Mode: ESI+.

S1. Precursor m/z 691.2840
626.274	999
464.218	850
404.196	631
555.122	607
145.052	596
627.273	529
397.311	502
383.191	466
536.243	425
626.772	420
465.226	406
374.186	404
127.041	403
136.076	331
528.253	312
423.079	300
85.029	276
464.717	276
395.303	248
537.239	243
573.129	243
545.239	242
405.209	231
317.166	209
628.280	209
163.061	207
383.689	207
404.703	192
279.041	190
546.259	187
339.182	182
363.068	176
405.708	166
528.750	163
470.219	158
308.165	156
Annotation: Precursor loses CH2O2 + H2O to 627.273. Small ions: 85.029 C4H5O2+. RT 4.4 min.

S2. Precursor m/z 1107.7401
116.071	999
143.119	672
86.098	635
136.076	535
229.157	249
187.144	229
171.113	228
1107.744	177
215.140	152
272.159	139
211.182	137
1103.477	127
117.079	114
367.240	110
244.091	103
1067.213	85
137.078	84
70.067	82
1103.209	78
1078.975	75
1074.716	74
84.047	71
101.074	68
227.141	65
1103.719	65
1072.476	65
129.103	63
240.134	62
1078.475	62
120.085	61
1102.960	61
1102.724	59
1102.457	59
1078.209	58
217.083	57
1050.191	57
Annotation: Small ions: 116.071 C5H10NO2+, 86.098 C5H12N+, 70.067 C4H8N+. Commonly read as 86.098 (leucine or isoleucine immonium), though other structures fit. RT 5.3 min.

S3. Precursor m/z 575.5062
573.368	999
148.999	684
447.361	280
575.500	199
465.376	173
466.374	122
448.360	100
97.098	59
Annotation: Composition C37H67O4+; not identified further. A better scan would help confirm this. Some main peaks are unassigned, so the spectrum may be mixed. RT 9.5 min.

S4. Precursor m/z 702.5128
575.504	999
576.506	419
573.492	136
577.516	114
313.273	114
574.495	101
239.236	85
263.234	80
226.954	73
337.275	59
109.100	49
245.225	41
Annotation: Ion formula probably C39H74O8P+. The selected precursor is its M+1 isotope peak. RT 10.0 min.

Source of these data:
Source given for the study: food metagenome
Instrument: maXis
Study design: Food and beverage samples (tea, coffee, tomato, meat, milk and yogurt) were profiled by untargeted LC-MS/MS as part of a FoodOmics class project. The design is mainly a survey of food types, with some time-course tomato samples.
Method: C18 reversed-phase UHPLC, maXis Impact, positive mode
Time: Day 2
Extract: ethanol
Material: tomato
Dataset: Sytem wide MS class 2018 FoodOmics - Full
